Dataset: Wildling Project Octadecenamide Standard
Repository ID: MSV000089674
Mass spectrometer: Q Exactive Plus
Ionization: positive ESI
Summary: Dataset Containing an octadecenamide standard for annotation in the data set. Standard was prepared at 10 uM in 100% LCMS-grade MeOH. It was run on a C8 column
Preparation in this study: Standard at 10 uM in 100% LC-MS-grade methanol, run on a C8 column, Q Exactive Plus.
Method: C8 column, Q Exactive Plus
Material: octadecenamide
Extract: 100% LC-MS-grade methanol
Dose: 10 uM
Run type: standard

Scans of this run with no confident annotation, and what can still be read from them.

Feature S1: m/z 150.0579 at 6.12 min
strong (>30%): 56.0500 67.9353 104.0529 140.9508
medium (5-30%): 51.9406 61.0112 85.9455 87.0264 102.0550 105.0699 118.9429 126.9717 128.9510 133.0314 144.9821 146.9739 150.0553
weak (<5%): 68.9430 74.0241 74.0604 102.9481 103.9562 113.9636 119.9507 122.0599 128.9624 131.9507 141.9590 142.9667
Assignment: C5H11NO2S, seen as [M+H]+; assigned to Methionine, CSCCC(N)C(=O)O. Some main peaks are unassigned, so the spectrum may be mixed.

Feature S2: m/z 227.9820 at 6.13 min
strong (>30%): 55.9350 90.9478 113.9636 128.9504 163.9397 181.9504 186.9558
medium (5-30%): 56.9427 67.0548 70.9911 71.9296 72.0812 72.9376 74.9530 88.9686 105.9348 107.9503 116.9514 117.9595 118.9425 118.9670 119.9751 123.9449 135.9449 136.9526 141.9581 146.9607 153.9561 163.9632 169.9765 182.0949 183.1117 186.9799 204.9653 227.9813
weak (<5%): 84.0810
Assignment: Reads as inorganic or metal-containing ion. Confidence 0.80.

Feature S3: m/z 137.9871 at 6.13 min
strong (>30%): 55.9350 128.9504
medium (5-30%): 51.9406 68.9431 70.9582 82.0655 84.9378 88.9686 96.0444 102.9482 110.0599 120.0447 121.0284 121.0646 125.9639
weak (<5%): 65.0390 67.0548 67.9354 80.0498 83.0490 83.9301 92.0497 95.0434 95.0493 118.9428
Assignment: Reads as inorganic or metal-containing ion. Confidence 0.80.

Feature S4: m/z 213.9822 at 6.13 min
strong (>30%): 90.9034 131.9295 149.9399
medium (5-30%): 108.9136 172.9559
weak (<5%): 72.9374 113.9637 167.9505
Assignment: Reads as inorganic or metal-containing ion. Confidence 0.80.

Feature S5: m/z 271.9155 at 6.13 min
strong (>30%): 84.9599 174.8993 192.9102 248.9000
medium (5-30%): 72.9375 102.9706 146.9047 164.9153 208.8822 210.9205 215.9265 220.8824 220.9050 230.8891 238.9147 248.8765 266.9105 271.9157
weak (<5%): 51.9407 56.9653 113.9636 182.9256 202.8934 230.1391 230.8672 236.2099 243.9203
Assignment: Reads as inorganic or metal-containing ion. Confidence 0.80.

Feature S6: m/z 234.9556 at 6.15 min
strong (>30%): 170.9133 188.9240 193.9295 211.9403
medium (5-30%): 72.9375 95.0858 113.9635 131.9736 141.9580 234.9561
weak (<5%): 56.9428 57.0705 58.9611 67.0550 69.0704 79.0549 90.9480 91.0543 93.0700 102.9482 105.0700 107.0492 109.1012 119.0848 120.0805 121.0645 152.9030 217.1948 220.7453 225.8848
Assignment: Reads as inorganic or metal-containing ion. Confidence 0.80.

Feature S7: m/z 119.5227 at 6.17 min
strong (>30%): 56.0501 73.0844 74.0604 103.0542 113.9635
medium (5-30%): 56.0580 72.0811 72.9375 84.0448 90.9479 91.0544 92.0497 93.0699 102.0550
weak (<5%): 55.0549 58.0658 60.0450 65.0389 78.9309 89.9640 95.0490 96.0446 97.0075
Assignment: No formula scored well. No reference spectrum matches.

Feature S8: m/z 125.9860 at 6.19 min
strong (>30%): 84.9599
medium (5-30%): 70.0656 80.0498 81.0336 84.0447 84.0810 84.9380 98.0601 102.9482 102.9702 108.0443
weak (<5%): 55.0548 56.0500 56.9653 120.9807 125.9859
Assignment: Probably not a sample metabolite as such: calcium adduct ion, CaC3H4NO2+. Confidence 0.65.

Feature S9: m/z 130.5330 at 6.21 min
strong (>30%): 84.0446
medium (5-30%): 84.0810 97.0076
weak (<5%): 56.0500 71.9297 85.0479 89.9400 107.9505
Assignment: No formula scored well. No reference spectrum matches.

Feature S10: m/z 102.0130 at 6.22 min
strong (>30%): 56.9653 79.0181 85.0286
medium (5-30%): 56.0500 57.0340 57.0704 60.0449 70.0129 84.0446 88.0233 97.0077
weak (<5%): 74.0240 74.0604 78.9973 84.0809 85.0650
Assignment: Small ions: 57.0340 C3H5O+. No formula scored well. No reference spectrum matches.

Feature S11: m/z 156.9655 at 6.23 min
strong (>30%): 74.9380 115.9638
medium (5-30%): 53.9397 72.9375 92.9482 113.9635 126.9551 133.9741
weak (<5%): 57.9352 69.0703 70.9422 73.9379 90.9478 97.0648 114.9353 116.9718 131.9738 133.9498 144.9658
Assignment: Reads as inorganic or metal-containing ion. Confidence 0.80.

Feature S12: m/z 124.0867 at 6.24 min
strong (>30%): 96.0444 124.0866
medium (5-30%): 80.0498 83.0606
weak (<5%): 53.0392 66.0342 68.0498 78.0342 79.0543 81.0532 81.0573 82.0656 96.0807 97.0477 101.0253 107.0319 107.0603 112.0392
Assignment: Composition C6H10N3+; not identified further.

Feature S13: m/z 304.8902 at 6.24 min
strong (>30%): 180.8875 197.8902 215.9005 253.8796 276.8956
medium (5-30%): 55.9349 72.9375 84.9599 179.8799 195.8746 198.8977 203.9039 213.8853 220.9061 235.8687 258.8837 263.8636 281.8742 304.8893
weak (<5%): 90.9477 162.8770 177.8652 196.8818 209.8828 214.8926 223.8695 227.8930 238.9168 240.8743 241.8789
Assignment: Reads as inorganic or metal-containing ion. Confidence 0.80.

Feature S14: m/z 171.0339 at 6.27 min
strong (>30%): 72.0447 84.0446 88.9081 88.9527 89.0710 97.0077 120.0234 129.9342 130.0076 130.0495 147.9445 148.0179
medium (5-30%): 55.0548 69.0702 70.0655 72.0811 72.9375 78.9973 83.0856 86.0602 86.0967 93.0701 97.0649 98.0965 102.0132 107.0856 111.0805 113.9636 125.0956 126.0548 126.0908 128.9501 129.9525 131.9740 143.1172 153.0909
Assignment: Small ions: 126.0548 C6H8NO2+, 97.0649 C6H9O+, 93.0701 C7H9+, 84.0446 C4H6NO+, 70.0655 C4H8N+, 55.0548 C4H7+. Often a marker: 84.0446 (glutamate or glutamine fragment); isomers are possible. No formula scored well. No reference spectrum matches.

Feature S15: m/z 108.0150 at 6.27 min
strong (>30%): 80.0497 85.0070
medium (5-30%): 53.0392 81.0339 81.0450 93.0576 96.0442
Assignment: No formula scored well. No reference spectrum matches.
